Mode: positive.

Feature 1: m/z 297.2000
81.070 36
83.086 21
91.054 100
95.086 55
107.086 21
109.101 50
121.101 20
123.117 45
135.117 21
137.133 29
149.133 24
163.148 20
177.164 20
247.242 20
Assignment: Small ions: 163.148 C12H19+, 149.133 C11H17+, 137.133 C10H17+, 135.117 C10H15+, 123.117 C9H15+, 121.101 C9H13+, 109.101 C8H13+, 107.086 C8H11+, 95.086 C7H11+, 91.054 C7H7+, 83.086 C6H11+, 81.070 C6H9+. Often a marker: 91.054 (benzyl or tropylium); isomers are possible. No confident formula. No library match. Retention time: 10.6 min.

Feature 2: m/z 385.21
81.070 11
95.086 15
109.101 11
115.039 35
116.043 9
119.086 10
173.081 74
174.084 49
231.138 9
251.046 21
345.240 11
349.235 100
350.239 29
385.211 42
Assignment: Small ions: 119.086 C9H11+, 115.039 C5H7O3+, 109.101 C8H13+, 95.086 C7H11+, 81.070 C6H9+. No confident formula. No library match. Retention time: 10.7 min.

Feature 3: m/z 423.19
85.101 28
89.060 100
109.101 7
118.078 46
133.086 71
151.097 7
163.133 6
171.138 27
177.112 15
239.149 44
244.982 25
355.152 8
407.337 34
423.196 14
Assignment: Small ions: 163.133 C8H19O3+, 109.101 C8H13+, 89.060 C4H9O2+, 85.101 C6H13+. Often a marker: 89.060 (polyethylene glycol unit); isomers are possible. No confident formula. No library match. Retention time: 10.7 min.

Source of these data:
Source given for the study: environmental samples
Instrument: Q Exactive
Preparation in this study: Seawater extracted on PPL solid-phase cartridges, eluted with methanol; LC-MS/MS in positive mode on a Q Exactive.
Sample: extract: PPL solid-phase extraction; material: seawater dissolved organic matter; method: positive mode
Project: Marine DOM Hawaii K-Bay Survey
Keywords: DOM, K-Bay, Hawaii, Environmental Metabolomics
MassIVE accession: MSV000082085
